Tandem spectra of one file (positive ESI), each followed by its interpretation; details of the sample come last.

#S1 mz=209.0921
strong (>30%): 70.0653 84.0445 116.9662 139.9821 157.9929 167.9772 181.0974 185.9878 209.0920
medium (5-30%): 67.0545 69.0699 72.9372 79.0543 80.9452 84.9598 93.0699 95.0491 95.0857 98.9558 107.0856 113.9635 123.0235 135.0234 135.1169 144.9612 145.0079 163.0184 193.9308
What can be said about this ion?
Best ion formula, uncertain: C10H13N2O3+. Retention 6.5 min.

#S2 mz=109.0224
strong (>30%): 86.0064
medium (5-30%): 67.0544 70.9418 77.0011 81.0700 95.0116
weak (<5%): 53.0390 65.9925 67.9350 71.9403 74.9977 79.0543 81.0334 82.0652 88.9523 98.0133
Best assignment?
No confident formula. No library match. Retention 6.5 min.

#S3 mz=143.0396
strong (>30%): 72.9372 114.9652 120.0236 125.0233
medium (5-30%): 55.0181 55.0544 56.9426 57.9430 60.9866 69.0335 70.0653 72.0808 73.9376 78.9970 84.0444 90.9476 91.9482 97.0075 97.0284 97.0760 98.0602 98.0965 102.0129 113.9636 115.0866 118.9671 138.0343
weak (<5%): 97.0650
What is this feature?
Low-mass fragments fit 98.0602 C5H8NO+, 84.0444 C4H6NO+, 70.0653 C4H8N+, 69.0335 C4H5O+. No confident formula. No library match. Retention 6.5 min.

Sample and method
Sample origin: Mus musculus
Mass spectrometer: Q Exactive
Run details: material: large intestine tissue; setting: 2.5 cm from anus; time: 89 days post infection; health: Chagas disease; method: reverse phase C8, positive ESI, Q Exactive Plus, ddMS2; treatment: Trypanosoma cruzi infection
Project: Mice GIMap Large-Intestine Positive
